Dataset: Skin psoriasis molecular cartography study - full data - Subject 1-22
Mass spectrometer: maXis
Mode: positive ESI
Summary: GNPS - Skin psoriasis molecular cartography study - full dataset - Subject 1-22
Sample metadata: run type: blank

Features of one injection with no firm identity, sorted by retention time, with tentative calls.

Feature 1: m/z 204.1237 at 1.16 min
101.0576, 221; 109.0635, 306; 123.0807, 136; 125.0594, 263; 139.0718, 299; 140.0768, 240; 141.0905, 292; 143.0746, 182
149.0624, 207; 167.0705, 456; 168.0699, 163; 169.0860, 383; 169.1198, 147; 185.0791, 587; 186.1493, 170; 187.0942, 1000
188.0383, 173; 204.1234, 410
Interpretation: Tentative composition C9H18NO4+. Much of the strong signal is not assigned to this ion.

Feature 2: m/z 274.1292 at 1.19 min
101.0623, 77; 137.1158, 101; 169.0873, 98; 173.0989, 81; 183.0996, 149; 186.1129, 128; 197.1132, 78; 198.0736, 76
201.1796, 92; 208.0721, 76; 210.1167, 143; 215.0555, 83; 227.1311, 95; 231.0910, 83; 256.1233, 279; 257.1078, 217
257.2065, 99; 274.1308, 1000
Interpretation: Precursor loses C3H9N to 215.0555.

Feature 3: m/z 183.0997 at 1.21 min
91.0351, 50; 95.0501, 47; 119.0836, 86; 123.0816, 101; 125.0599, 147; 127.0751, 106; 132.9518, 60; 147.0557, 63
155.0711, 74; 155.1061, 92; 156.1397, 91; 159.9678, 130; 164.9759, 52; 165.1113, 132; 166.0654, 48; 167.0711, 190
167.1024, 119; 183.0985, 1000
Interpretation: Tentative composition C6H11N6O+. This scan alone may not settle the call.

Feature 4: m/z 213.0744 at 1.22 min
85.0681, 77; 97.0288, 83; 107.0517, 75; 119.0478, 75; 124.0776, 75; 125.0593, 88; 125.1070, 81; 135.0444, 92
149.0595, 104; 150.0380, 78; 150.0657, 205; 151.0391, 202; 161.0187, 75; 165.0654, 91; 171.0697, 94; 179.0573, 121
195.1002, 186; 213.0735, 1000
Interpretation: Tentative composition C10H13O5+.

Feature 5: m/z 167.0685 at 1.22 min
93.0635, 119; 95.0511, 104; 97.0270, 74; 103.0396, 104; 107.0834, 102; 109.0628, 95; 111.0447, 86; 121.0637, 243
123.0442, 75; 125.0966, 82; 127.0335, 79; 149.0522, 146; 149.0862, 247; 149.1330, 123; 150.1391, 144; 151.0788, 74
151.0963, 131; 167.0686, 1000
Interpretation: Precursor loses CH2O2 to 121.0637. By mass alone: 111.0447 C6H7O2+.

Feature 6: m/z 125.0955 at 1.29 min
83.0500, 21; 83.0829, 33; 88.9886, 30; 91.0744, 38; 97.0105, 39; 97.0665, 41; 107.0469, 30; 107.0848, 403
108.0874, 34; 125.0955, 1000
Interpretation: C8H13O+; most likely C8H12O as [M+H]+. No structure assigned. This scan alone may not settle the call.
Ranked candidates for C8H12O [M+H]+: 1-(3-methylcyclopent-3-en-1-yl)ethanone, CC(=O)C1CC=C(C)C1 0.08 | 1-(3-methylcyclopent-2-en-1-yl)ethanone, CC(=O)C1C=C(C)CC1 0.08 | 1-(2-methylcyclopent-2-en-1-yl)ethanone, CC(=O)C1CCC=C1C 0.07 | not listed 0.77
Annotated peaks: m/z 83.0500 C5H7O+ (C3H6 lost) | m/z 107.0848 C8H11+ (H2O lost) | m/z 125.0955 C8H13O+ (precursor)

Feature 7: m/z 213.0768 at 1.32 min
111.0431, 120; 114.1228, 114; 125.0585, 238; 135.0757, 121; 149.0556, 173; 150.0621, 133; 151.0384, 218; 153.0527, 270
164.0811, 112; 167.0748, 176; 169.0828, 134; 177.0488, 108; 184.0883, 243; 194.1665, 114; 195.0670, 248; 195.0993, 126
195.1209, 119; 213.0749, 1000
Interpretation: Tentative composition C10H13O5+.

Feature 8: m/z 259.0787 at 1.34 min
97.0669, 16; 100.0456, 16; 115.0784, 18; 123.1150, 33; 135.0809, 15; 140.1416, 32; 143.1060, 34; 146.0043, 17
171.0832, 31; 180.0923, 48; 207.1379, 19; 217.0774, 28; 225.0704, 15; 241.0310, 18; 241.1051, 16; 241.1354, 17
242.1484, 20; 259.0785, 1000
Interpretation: By mass alone: 135.0809 C9H11O+.

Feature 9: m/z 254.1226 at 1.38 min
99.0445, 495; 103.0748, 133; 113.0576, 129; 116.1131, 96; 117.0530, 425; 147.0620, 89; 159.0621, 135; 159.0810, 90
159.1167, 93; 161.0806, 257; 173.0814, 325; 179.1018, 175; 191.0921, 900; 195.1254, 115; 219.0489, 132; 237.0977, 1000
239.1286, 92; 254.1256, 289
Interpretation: Tentative composition C10H16N5O3+. This scan alone may not settle the call.
Annotated peaks: m/z 99.0445 C5H7O2+ | m/z 103.0748 C5H11O2+ | m/z 161.0806 C8H9N4+ (C2H7NO3 lost) | m/z 173.0814 C9H9N4+ (CH7NO3 lost) | m/z 191.0921 C9H11N4O+ (CH5NO2 lost) | m/z 237.0977 C10H13N4O3+ (NH3 lost) | m/z 254.1256 C10H16N5O3+ (precursor)

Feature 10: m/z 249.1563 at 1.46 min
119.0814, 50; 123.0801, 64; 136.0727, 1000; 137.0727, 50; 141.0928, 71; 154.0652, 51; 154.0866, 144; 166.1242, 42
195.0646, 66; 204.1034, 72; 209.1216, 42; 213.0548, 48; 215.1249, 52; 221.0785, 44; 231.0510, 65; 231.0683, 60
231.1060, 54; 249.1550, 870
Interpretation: Tentative composition C12H22N2NaO2+. This ion alone may not settle the call.
Annotated peaks: m/z 119.0814 C4H11N2O2+ | m/z 123.0801 C8H11O+ | m/z 136.0727 C6H11NNaO+ | m/z 154.0866 C8H12NO2+ (C4H10NNa lost) | m/z 249.1550 C12H22N2NaO2+ (precursor)

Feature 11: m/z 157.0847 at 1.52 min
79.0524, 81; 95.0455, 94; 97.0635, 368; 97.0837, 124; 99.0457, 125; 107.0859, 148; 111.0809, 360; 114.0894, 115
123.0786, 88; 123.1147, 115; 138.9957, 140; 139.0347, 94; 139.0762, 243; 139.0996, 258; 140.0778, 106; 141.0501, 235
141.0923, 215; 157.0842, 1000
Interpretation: Precursor loses C2H4O2 to 97.0635. By mass alone: 111.0809 C7H11O+, 107.0859 C8H11+.

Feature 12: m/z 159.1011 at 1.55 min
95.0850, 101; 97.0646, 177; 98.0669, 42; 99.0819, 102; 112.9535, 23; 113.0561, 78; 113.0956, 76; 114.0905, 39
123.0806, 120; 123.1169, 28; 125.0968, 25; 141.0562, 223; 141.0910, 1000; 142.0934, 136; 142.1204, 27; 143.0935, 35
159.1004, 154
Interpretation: C8H15O3+; most likely C8H14O3 as [M+H]+. No structure assigned. This scan alone may not settle the call.
Annotated peaks: m/z 95.0850 C7H11+ (CH2O2 + H2O lost) | m/z 97.0646 C6H9O+ (C2H6O2 lost) | m/z 113.0956 C7H13O+ (CH2O2 lost) | m/z 123.0806 C8H11O+ (2 H2O lost) | m/z 141.0910 C8H13O2+ (H2O lost) | m/z 159.1004 C8H15O3+ (precursor)

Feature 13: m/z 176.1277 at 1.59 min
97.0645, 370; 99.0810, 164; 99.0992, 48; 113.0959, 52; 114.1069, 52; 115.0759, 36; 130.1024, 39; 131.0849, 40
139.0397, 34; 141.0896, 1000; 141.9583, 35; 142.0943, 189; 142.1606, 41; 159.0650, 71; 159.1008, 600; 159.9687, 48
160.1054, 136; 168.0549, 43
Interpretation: C8H18NO3+; most likely C8H14O3 as [M+NH4]+. No structure assigned.
Annotated peaks: m/z 97.0645 C6H9O+ (C2H9NO2 lost) | m/z 99.0810 C6H11O+ (C2H7NO2 lost) | m/z 113.0959 C7H13O+ (CH5NO2 lost) | m/z 141.0896 C8H13O2+ (H2O + NH3 lost) | m/z 159.1008 C8H15O3+ (NH3 lost)

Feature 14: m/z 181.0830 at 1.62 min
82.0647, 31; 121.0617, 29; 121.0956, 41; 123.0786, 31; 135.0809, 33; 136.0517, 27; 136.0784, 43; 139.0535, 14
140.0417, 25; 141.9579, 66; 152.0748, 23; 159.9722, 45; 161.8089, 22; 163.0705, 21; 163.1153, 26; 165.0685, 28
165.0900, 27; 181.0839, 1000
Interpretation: Ion formula C8H14NaO3+; adduct and structure open. This ion alone may not settle the call.

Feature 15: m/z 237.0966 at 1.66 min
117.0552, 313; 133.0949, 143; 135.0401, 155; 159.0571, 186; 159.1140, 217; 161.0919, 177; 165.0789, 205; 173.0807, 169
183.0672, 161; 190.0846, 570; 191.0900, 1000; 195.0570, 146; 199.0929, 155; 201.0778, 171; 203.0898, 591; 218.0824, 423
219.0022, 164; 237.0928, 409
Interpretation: Precursor loses CH2O2 to 191.0900, CH2O2 + H2O to 173.0807.

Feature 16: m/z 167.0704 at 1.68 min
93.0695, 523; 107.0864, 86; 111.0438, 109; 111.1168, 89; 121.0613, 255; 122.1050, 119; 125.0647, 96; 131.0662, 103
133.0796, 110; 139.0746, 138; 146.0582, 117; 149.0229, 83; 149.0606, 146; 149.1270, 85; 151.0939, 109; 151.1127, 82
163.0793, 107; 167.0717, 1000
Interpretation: Precursor loses H2O to 149.0606, CO to 139.0746, C2H2O3 to 93.0695. By mass alone: 107.0864 C8H11+, 93.0695 C7H9+.

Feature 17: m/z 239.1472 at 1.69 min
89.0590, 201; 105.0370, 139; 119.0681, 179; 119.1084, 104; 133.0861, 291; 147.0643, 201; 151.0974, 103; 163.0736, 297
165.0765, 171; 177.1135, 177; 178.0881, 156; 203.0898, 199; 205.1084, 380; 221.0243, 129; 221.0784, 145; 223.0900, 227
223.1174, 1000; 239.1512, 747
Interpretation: By mass alone: 89.0590 C4H9O2+.

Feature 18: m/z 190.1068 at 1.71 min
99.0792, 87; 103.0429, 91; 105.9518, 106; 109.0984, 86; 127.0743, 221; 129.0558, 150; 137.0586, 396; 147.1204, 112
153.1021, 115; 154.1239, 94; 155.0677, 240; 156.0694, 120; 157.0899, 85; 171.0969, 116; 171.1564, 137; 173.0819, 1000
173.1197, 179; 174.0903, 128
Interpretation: Ion formula C8H16NO4+; adduct and structure open.

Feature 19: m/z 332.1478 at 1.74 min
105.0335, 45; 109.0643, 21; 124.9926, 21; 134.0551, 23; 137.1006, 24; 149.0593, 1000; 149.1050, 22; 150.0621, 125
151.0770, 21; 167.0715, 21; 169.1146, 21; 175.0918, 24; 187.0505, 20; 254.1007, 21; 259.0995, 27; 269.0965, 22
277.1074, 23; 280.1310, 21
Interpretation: Tentatively Diethylene glycol dibenzoate, O=C(OCCOCCOC(=O)c1ccccc1)c1ccccc1 (C18H18O5, [M+NH4]+).
Ranked candidates for C18H18O5 [M+NH4]+: Diethylene glycol dibenzoate, O=C(OCCOCCOC(=O)c1ccccc1)c1ccccc1 0.63 | not listed 0.37
Annotated peaks: m/z 105.0335 C7H5O+ | m/z 149.0593 C9H9O2+

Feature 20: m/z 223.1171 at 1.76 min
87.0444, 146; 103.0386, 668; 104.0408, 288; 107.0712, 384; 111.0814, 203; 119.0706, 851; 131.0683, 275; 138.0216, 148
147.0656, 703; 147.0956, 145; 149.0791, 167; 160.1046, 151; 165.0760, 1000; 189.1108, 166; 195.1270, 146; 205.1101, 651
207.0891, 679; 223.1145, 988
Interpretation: Ranked ion formulas (unconfirmed): C9H19O6+ 0.90. The first would be C9H18O6 as [M+H]+. If C9H19O6+: fragment formulas: 165.0760 C6H13O5+, 147.0656 C6H11O4+, 119.0706 C5H11O3+, 111.0814 C7H11O+, 107.0712 C4H11O3+, 103.0386 C4H7O3+, 87.0444 C4H7O2+.

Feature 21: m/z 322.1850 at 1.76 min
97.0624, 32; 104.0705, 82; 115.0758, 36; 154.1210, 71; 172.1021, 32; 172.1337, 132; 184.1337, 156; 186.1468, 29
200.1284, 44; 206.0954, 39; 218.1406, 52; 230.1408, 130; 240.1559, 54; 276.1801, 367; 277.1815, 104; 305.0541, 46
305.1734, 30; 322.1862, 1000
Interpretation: Tentative composition C14H28NO7+. This spectrum alone may not be enough to confirm it.
Annotated peaks: m/z 104.0705 C4H10NO2+ | m/z 115.0758 C6H11O2+ | m/z 154.1210 C9H16NO+ | m/z 172.1337 C9H18NO2+ | m/z 184.1337 C10H18NO2+ | m/z 200.1284 C10H18NO3+ | m/z 276.1801 C13H26NO5+ (CH2O2 lost) | m/z 322.1862 C14H28NO7+ (precursor)

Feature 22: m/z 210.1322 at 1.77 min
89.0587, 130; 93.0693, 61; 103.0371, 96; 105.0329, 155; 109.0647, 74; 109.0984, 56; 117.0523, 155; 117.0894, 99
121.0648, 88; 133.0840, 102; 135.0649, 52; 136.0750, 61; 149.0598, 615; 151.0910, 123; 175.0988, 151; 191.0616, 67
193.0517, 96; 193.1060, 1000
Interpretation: Tentative composition C8H20NO5+. This spectrum alone may not be enough to confirm it.
Ranked candidates for C8H16O5 [M+NH4]+: 2-[2-[2-(2-hydroxyethoxy)ethoxy]ethoxy]acetaldehyde, O=CCOCCOCCOCCO 0.09 | 1,4,7,10-tetraoxacyclododecan-2-ol, OC1COCCOCCOCCO1 0.03 | 2-[2-(2-hydroxyethoxy)ethoxy]ethyl acetate, CC(=O)OCCOCCOCCO 0.03 | not listed 0.85
Annotated peaks: m/z 89.0587 C4H9O2+ | m/z 93.0693 C7H9+ | m/z 105.0329 C7H5O+ | m/z 109.0647 C7H9O+ | m/z 121.0648 C8H9O+ (H11NO4 lost) | m/z 135.0649 C5H11O4+ (C3H9NO lost) | m/z 193.1060 C8H17O5+ (NH3 lost)

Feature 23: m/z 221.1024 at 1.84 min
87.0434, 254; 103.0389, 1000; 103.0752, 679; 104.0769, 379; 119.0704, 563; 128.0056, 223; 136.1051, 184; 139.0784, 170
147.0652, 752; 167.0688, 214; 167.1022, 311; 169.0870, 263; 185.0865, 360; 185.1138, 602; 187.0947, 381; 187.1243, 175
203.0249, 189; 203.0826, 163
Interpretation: Tentative composition C9H17O6+.

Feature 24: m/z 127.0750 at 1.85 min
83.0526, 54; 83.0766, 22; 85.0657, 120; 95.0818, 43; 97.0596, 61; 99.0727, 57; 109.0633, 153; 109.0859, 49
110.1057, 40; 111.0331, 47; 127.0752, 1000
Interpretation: C7H11O2+; most likely C7H10O2 as [M+H]+. No structure assigned.

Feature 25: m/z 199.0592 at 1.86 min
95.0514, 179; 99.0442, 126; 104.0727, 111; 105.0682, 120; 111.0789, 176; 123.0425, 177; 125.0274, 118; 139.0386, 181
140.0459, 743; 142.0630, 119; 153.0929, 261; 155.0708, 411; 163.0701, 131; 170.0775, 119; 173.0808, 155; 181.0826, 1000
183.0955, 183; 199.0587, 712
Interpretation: Ion formula C9H11O5+; adduct and structure open.
